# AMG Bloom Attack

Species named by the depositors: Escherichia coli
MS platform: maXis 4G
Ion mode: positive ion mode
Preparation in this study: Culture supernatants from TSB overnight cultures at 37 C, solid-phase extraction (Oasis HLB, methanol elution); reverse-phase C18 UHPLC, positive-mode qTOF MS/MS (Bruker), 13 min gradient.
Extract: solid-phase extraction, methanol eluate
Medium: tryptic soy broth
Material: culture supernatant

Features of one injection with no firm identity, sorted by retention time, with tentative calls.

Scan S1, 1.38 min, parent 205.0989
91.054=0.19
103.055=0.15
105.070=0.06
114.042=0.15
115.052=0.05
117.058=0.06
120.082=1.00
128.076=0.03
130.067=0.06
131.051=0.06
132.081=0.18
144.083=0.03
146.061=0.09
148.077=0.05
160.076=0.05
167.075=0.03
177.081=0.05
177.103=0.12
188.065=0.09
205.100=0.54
Precursor loses CO to 177.103. By mass alone: 103.055 C8H7+. Formula candidates: C11H13N2O2+, score 0.29. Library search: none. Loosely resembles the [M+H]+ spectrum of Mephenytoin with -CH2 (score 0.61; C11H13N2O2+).

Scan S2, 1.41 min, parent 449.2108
84.081=0.11 = C5H10N+
104.053=0.51 = C4H10NS+
107.050=0.10 = C7H7O+
116.071=0.33 = C5H10NO2+
129.103=0.34 = C6H13N2O+
130.087=0.29 = C6H12NO2+
136.077=0.33 = C8H10NO+
147.078=0.14
175.109=0.12 = C7H15N2O3+
185.093=0.39 = C8H13N2O3+
203.104=0.36 = C8H15N2O4+
244.131=0.55
247.113=0.40 = C15H19OS+
261.125=1.00 = C11H21N2O3S+ (loss of C7H12N2O4)
262.127=0.14
286.167=0.20
300.174=0.10
316.135=0.38
317.684=0.47
318.168=0.66
318.670=0.22
391.236=0.10
Likely formula C18H32N4O7S ([M+H]+, ion C18H33N4O7S+). A better scan would help confirm this. Confidence 0.83.
Ranked candidates for C18H32N4O7S [M+H]+: 0.38 CSCCC(NC(=O)C(NC(=O)C(N)C(C)O)C(C)O)C(=O)N1CCCC1C(=O)O | 0.62 not listed

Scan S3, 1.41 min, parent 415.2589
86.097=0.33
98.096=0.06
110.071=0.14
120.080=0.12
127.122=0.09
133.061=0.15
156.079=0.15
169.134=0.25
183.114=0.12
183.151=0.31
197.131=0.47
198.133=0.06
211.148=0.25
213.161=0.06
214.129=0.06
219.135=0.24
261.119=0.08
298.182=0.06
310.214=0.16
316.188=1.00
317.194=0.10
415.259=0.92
By mass alone: 127.122 C7H15N2+, 98.096 C6H12N+, 86.097 C5H12N+. Commonly read as 86.097 (leucine or isoleucine immonium), though other structures fit. No confident formula. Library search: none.

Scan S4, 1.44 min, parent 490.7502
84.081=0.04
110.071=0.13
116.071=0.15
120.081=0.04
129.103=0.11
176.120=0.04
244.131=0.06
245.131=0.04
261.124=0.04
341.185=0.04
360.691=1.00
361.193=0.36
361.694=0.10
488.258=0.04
By mass alone: 129.103 C6H13N2O+, 116.071 C5H10NO2+. No confident formula. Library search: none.

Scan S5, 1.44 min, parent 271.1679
84.045=0.05 = C4H6NO+ (loss of C9H17NO3)
84.081=0.14 = C5H10N+ (loss of C8H13NO4)
86.097=0.07 = C5H12N+ (loss of C8H11NO4)
112.076=1.00 = C6H10NO+ (loss of C7H13NO3)
112.114=0.05
113.081=0.05
118.050=0.05 = C4H8NO3+ (loss of C9H15NO)
124.073=0.05
128.106=0.11 = C7H14NO+ (loss of C6H9NO3)
129.105=0.06
139.064=0.03
151.087=0.05 = C8H11N2O+ (loss of C5H12O3)
155.121=0.03
158.079=0.04
174.110=0.17 = C8H16NO3+ (loss of C5H7NO)
175.120=0.04
183.122=0.05
213.170=0.03
221.120=0.08
225.163=0.10
261.127=0.04
271.167=0.95 = C13H23N2O4+ (precursor)
Best ion formula, uncertain: C13H23N2O4+. A better scan would help confirm this. Confidence 0.73.

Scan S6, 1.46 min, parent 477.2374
124.041=0.03
143.074=0.05
144.081=0.63 = C10H10N+
145.084=0.06
150.055=0.09 = C8H8NO2+
151.064=0.11
156.079=0.03
157.098=0.12
168.067=0.14
214.055=0.24
217.100=0.43
218.102=0.04
229.157=1.00
230.117=0.06 = C14H16NO2+
230.161=0.11
249.093=0.37 = C14H17O2S+
250.095=0.04
413.245=0.04
477.244=0.09
Likely formula C20H36N4O7S ([M+H]+, ion C20H37N4O7S+). A better scan would help confirm this. Confidence 0.86.
Ranked candidates for C20H36N4O7S [M+H]+: 0.07 CCC(C)C(NC(=O)C1CCCN1C(=O)C(CCS(C)=O)NC(=O)C(N)C(C)O)C(=O)O (in silico) | 0.03 CC(C)CC(NC(=O)C1CCCN1C(=O)C(CCS(C)=O)NC(=O)C(N)C(C)O)C(=O)O (in silico) | 0.90 not listed

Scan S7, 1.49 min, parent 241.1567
84.082=0.15 = C5H10N+ (loss of C7H11NO3)
86.097=0.36 = C5H12N+ (loss of C7H9NO3)
87.102=0.19
110.071=0.19
114.107=0.08
129.102=0.17 = C6H13N2O+ (loss of C6H8O2)
144.100=0.14
156.080=0.12 = C11H10N+ (loss of CH11NO3)
166.061=0.10
182.146=0.06
184.084=0.09
189.049=0.05
196.059=0.06
197.129=0.17 = C10H17N2O2+ (loss of C2H4O)
197.178=0.06
206.108=0.06
220.074=0.06
225.100=0.06
226.164=0.06
234.126=0.09
235.121=0.10
241.156=1.00 = C12H21N2O3+ (precursor)
Best ion formula, uncertain: C12H21N2O3+. A better scan would help confirm this. Confidence 0.77.

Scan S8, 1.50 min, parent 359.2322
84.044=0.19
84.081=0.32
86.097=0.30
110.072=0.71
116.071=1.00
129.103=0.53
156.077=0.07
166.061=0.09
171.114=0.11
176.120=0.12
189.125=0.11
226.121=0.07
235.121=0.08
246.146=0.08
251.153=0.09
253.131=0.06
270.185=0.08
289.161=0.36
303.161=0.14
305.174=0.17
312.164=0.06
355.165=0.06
By mass alone: 116.071 C5H10NO2+, 86.097 C5H12N+, 84.081 C5H10N+, 84.044 C4H6NO+. Commonly read as 86.097 (leucine or isoleucine immonium), 84.081 (lysine or pipecolate immonium), 84.044 (glutamate or glutamine fragment), though other structures fit. Formula candidates: C21H31N2O3+, score 0.32. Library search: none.
